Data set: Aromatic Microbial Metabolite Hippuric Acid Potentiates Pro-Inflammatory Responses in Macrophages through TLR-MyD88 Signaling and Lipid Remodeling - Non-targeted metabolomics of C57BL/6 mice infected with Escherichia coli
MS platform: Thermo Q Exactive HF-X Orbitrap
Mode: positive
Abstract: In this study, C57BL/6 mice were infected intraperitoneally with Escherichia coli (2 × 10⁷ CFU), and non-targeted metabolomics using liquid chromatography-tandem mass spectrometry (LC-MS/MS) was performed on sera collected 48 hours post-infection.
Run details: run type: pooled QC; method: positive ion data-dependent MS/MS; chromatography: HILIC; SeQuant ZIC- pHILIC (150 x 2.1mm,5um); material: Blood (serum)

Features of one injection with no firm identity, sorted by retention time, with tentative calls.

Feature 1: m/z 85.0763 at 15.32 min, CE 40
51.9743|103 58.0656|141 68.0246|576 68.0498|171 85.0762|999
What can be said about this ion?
Likely formula C4H8N2 ([M+H]+, ion C4H9N2+).

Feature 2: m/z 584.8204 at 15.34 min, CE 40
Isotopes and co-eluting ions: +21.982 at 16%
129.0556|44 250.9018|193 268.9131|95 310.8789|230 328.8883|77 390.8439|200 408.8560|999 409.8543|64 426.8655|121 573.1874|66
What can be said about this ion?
Reads as inorganic or metal-containing ion.

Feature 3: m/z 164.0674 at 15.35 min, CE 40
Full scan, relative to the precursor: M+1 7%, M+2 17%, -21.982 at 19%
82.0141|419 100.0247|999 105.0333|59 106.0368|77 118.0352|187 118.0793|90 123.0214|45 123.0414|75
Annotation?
Probably not a sample metabolite as such: magnesium adduct ion, MgC6H10N3O+.

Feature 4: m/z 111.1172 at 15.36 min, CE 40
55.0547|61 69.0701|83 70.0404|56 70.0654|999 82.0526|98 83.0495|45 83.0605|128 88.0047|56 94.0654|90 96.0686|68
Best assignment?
By mass alone: 69.0701 C5H9+, 55.0547 C4H7+. No confident formula. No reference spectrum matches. The spectrum may be mixed.

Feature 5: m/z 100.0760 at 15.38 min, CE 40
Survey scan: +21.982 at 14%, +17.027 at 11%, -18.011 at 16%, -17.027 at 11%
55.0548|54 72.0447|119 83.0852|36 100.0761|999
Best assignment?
Likely formula C5H9NO ([M+H]+, ion C5H10NO+).
Peak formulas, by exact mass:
  100.0761 = C5H10NO+ precursor
  72.0447 = C3H6NO+ loss of C2H4
  55.0548 = C4H7+ loss of CH3NO
Possible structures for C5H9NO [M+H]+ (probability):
  Butyl isocyanate, CCCCN=C=O (37%)
  other (63%)

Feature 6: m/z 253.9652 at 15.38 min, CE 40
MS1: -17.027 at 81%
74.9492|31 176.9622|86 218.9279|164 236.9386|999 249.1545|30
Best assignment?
Precursor loses NH3 to 236.9386, H2O + NH3 to 218.9279. Candidate ion formulas, none certain: C7H6NNaO4PS+ (63% of fragment height); C4H10KNO5PS+ (83% of fragment height). If right, neutral C7H6NO4PS, [M+Na]+. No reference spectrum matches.

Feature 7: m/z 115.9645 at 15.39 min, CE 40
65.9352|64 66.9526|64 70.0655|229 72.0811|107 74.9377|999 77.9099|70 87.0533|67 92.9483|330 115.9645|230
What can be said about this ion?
Reads as inorganic or metal-containing ion. The spectrum may be mixed.

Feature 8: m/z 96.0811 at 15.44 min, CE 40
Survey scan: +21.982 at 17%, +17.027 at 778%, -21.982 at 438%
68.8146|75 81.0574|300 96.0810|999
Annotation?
Likely formula C6H9N ([M+H]+, ion C6H10N+). A better scan would help confirm this.
Possible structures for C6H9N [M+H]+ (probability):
  2,5-Dimethyl-1H-pyrrole, Cc1ccc(C)[nH]1 (37%)
  other (63%)

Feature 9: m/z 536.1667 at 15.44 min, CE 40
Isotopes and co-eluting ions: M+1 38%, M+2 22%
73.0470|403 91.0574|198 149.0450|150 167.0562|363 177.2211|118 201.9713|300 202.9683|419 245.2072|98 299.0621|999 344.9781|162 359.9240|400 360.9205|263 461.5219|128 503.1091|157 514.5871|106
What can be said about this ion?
Reads as siloxane background ion.

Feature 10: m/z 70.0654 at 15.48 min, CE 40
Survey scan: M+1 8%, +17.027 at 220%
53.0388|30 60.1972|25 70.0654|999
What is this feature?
Ion formula C4H8N+; adduct and structure open. This ion alone may not settle the call.
Peak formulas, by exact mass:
  70.0654 = C4H8N+ precursor
  53.0388 = C4H5+ loss of NH3

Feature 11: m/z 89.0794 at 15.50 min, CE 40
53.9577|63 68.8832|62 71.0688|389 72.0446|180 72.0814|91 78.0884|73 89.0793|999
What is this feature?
Precursor loses H2O to 71.0688. No confident formula. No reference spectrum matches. The spectrum may be mixed.

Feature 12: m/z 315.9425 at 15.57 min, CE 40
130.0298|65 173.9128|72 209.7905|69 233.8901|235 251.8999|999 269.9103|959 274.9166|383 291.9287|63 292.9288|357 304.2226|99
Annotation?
Reads as inorganic or metal-containing ion.

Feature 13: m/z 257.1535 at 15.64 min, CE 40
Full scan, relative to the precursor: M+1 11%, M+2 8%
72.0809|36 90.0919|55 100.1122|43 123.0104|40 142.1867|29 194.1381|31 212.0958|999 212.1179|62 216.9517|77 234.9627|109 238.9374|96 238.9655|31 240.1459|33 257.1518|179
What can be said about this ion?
Precursor loses C2H7N to 212.0958. By mass alone: 90.0919 C4H12NO+. No confident formula. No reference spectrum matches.

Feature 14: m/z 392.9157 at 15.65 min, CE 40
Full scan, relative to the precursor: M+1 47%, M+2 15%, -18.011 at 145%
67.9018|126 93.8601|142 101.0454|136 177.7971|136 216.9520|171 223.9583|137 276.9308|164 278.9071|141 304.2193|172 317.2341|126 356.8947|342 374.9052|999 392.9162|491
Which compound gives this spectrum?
Reads as inorganic or metal-containing ion.

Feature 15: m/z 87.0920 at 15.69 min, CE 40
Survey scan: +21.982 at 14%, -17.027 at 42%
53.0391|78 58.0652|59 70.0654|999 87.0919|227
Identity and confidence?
Likely formula C4H10N2 ([M+H]+, ion C4H11N2+).
Peak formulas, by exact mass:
  87.0919 = C4H11N2+ precursor
  70.0654 = C4H8N+ loss of NH3
  58.0652 = C3H8N+ loss of CH3N
Possible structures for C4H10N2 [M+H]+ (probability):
  2-methylprop-1-ene-1,1-diamine, CC(C)=C(N)N (6%)
  1-imino-2-methylpropan-2-amine, CC(C)(N)C=N (4%)
  but-3-ene-1,1-diamine, C=CCC(N)N (4%)
  2-(methylideneamino)propan-2-amine, C=NC(C)(C)N (4%)
  pyrrolidin-3-amine, NC1CCNC1 (3%)
  other (79%)

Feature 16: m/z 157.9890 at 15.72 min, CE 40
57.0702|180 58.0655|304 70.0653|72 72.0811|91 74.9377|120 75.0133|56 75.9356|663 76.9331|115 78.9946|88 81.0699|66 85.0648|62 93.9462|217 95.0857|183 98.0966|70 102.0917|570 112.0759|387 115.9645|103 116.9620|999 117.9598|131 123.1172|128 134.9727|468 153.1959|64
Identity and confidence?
No confident formula. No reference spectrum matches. The spectrum may be mixed.
